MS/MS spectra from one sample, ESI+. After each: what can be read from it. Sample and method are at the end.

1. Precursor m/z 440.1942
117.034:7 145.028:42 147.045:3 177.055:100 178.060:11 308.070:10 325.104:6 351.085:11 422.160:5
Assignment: No annotation. It comes off at 4.4 min.

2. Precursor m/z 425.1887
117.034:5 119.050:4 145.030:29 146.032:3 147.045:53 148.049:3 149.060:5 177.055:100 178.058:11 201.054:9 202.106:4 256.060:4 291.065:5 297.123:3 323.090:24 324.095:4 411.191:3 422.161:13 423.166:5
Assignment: No confident match or formula. It comes off at 4.1 min.

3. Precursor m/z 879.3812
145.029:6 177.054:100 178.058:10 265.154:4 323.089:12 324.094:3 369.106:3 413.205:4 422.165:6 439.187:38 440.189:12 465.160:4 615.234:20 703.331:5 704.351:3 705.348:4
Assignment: Likely formula C48H54N4O12 ([M+H]+, ion C48H55N4O12+). It comes off at 4.2 min.
Peaks:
  145.029 = C9H5O2+
  177.054 = C10H9O3+
  265.154 = C14H21N2O3+

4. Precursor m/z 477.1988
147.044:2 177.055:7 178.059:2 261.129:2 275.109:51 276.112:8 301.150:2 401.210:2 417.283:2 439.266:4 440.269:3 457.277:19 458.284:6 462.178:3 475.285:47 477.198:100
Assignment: Ion formula C25H30N2NaO6+; adduct and structure open. This ion alone may not settle the call. It comes off at 3.9 min.

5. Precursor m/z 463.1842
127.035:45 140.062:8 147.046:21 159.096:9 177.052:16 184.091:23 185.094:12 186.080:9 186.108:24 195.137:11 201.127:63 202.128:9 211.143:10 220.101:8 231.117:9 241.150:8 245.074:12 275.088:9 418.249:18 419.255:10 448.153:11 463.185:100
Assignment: [M+Na]+ of C24H28N2O6; a weak lead is Diferuloyl putrescine, COc1cc(C=CC(=O)NCCCCNC(=O)C=Cc2ccc(O)c(OC)c2)ccc1O or something close to it. This ion alone may not settle the call. It comes off at 3.6 min.
Peaks:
  140.062 = C11H8+•
  147.046 = C9H7O2+
  185.094 = C11H14NaO+
  186.080 = C11H10N2O+•
  201.127 = C14H17O+
  211.143 = C9H20N2NaO2+
  220.101 = C15H12N2+•
  245.074 = C7H14N2NaO6+
  463.185 = precursor

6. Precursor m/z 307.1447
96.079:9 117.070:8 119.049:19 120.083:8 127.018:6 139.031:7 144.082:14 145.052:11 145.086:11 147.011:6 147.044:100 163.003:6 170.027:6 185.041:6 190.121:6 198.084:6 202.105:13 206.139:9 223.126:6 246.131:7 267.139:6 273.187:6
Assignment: Tentatively O=C(C=Cc1ccc(O)cc1)NCCc1c[nH]c2ccccc12 (C19H18N2O2, [M+H]+). It comes off at 4.3 min.
Structure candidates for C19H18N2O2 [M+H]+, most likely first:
  O=C(C=Cc1ccc(O)cc1)NCCc1c[nH]c2ccccc12: 0.68
  none of these: 0.32
Peaks:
  117.070 = C9H9+
  119.049 = C8H7O+
  144.082 = C10H10N+
  145.052 = C9H7NO+•
  147.044 = C9H7O2+
  267.139 = C18H19O2+

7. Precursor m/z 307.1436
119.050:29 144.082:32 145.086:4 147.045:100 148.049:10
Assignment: Tentatively O=C(C=Cc1ccc(O)cc1)NCCc1c[nH]c2ccccc12 (C19H18N2O2, [M+H]+). It comes off at 4.2 min.
Structure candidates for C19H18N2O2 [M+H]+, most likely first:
  O=C(C=Cc1ccc(O)cc1)NCCc1c[nH]c2ccccc12: 0.57
  O=C(C=Cc1ccc(O)cc1)NCCc1cc2ccccc2[nH]1: 0.03
  none of these: 0.40
Peaks:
  119.050 = C8H7O+
  144.082 = C10H10N+
  147.045 = C9H7O2+

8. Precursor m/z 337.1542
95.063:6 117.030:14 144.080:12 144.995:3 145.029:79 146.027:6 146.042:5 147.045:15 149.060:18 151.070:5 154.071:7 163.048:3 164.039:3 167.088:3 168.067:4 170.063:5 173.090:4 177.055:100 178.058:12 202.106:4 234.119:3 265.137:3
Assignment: Tentatively COc1cc(C=CC(=O)NCCc2c[nH]c3ccccc23)ccc1O (C20H20N2O3, [M+H]+). It comes off at 4.3 min.
Structure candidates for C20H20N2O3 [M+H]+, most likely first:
  COc1cc(C=CC(=O)NCCc2c[nH]c3ccccc23)ccc1O: 0.58
  COc1cc(C=CC(=O)NCCc2cc3ccccc3[nH]2)ccc1O: 0.04
  none of these: 0.38
Peaks:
  117.030 = C3H5N2O3+
  144.080 = C10H10N+
  145.029 = C9H5O2+
  147.045 = C9H7O2+
  149.060 = C9H9O2+
  168.067 = C8H10NO3+
  177.055 = C10H9O3+

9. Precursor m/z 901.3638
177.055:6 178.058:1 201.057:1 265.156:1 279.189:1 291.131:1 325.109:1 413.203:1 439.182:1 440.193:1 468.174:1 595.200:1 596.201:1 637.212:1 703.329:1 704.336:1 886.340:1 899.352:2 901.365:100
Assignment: Tentative composition C48H54N4NaO12+. This ion alone may not settle the call. It comes off at 4.1 min.
Peaks:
  177.055 = C10H9O3+
  886.340 = C47H51N4NaO12+•
  901.365 = precursor

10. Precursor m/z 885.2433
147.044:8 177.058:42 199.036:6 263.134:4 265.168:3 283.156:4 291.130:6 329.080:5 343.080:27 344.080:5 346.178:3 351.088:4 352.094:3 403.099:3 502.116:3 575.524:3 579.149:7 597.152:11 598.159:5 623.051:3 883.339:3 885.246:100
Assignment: Ion formula C40H46NaO21+; adduct and structure open. This scan alone may not settle the call. It comes off at 4.7 min.
Peaks:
  147.044 = C9H7O2+
  199.036 = C10H8NaO3+
  283.156 = C15H23O5+
  343.080 = C16H16NaO7+
  351.088 = C20H15O6+
  885.246 = precursor

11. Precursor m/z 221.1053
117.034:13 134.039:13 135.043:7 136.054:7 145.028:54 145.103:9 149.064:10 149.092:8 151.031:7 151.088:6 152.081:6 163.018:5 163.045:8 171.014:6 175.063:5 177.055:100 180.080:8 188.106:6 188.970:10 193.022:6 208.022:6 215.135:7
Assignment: Fragments with one fitting formula: 145.103 C11H13+. It comes off at 3.8 min.

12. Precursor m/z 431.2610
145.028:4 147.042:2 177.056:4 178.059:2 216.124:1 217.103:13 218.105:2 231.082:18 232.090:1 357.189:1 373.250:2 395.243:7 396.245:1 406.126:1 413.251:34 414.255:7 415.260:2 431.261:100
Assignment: Likely formula C20H40O8 ([M+Na]+, ion C20H40NaO8+). This scan alone may not settle the call. It comes off at 3.9 min.
Peaks:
  145.028 = C9H5O2+
  177.056 = C10H9O3+
  357.189 = C16H30NaO7+
  413.251 = C20H38NaO7+
  431.261 = precursor

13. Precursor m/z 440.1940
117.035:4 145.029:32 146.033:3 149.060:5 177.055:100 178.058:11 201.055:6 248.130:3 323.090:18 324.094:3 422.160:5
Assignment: Reads as metal adduct ion. It comes off at 4.1 min.

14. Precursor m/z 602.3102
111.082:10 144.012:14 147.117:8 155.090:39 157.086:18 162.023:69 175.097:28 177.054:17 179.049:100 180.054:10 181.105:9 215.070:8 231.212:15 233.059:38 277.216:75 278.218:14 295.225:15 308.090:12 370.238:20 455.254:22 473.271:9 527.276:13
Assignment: Likely formula C28H47N3O9S ([M+H]+, ion C28H48N3O9S+). Likely class: Carboxylic acids and derivatives. It comes off at 4.6 min.
Peaks:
  144.012 = C5H6NO2S+
  147.117 = C11H15+
  155.090 = C9H15S+
  157.086 = C8H13O3+
  162.023 = C5H8NO3S+
  175.097 = C8H15O4+
  177.054 = C10H9O3+
  181.105 = C11H17S+
  231.212 = C17H27+
  233.059 = C8H13N2O4S+
  295.225 = C13H31N2O5+
  455.254 = C26H35N2O5+
  473.271 = C23H41N2O6S+

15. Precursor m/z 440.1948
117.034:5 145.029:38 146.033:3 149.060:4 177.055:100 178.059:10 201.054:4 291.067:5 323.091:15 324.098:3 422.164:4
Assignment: Reads as metal adduct ion. It comes off at 4.1 min.

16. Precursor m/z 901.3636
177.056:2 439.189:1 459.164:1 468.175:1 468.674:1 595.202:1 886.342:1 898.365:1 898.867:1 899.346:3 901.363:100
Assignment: Tentative composition C48H54N4NaO12+. This ion alone may not settle the call. It comes off at 4.1 min.
Peaks:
  177.056 = C10H9O3+
  886.342 = C47H51N4NaO12+•
  901.363 = precursor

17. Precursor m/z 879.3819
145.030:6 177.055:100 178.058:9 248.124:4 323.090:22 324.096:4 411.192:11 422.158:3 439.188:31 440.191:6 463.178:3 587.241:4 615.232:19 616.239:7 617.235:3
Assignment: Likely formula C48H54N4O12 ([M+H]+, ion C48H55N4O12+). It comes off at 4.1 min.
Peaks:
  177.055 = C10H9O3+
  248.124 = C9H18N3O5+
  411.192 = C23H27N2O5+
  439.188 = C24H27N2O6+

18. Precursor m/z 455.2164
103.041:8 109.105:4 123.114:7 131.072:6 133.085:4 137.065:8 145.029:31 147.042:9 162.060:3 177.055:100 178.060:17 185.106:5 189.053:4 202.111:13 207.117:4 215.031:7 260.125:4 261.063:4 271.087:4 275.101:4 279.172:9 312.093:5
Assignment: Likely formula C25H30N2O6 ([M+H]+, ion C25H31N2O6+). It comes off at 3.9 min.
Structure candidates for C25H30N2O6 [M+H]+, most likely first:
  COc1cc(C=CC(=O)CC(=O)C=Cc2ccc(OCCN)c(OC)c2)ccc1OCCN: 0.07
  COc1cc(C=CC(=O)N(C)CCCN(C)C(=O)C=Cc2ccc(O)c(OC)c2)ccc1O: 0.05
  none of these: 0.88
Peaks:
  145.029 = C9H5O2+
  177.055 = C10H9O3+
  202.111 = C12H14N2O+•
  207.117 = C16H15+
  215.031 = C7H7N2O6+
  279.172 = C15H23N2O3+

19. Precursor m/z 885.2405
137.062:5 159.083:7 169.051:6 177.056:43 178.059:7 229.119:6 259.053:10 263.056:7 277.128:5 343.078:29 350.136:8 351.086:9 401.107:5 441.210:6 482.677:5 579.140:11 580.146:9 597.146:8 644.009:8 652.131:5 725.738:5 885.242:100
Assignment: COc1cc(C=CC(=O)OCC2OC(COC(C)=O)(OC3OC(COC(C)=O)C(OC(C)=O)C(O)C3OC(C)=O)C(OC(=O)C=Cc3ccc(O)c(OC)c3)C2O)ccc1O or a close isomer (C40H46O21, [M+Na]+). This scan alone may not settle the call. It comes off at 4.7 min.
Structure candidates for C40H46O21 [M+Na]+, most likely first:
  COc1cc(C=CC(=O)OCC2OC(COC(C)=O)(OC3OC(COC(C)=O)C(OC(C)=O)C(O)C3OC(C)=O)C(OC(=O)C=Cc3ccc(O)c(OC)c3)C2O)ccc1O: 0.16
  COc1cc(C=CC(=O)OCC2OC(COC(C)=O)(OC3OC(COC(C)=O)C(O)C(OC(C)=O)C3OC(C)=O)C(OC(=O)C=Cc3ccc(O)c(OC)c3)C2O)ccc1O: 0.09
  COc1cc(C=CC(=O)OCC2OC(COC(C)=O)(OC3OC(COC(C)=O)C(OC(C)=O)C(OC(C)=O)C3O)C(OC(=O)C=Cc3ccc(O)c(OC)c3)C2O)ccc1O: 0.05
  COc1cc(C=CC(=O)OCC2OC(CO)(OC3OC(COC(C)=O)C(OC(C)=O)C(O)C3OC(C)=O)C(OC(=O)C=Cc3ccc(OC(C)=O)c(OC)c3)C2O)ccc1O (in silico): 0.04
  none of these: 0.66
Peaks:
  169.051 = C8H9O4+
  177.056 = C10H9O3+
  263.056 = C13H11O6+
  885.242 = precursor

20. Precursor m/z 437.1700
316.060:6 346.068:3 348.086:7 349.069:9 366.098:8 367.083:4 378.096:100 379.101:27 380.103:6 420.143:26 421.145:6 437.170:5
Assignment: Tentative formulas, best first: C16H29N4O8S+ (71% of fragment height). It comes off at 3.5 min.

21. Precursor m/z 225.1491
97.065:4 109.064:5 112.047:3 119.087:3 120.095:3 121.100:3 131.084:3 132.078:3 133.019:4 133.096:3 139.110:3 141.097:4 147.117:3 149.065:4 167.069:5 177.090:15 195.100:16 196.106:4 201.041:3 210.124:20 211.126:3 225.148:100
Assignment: Tentative composition C13H21O3+. It comes off at 4.7 min.

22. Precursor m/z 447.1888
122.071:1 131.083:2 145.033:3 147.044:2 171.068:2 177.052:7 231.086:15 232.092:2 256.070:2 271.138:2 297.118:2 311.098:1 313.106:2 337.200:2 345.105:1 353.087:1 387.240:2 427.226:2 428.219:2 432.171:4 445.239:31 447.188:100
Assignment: Ion formula C24H28N2NaO5+; adduct and structure open. This ion alone may not settle the call. It comes off at 3.9 min.

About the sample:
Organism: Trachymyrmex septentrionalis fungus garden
Instrument: maXis
Extract: dichloromethane:methanol 2:1
Material: fungus garden
Method: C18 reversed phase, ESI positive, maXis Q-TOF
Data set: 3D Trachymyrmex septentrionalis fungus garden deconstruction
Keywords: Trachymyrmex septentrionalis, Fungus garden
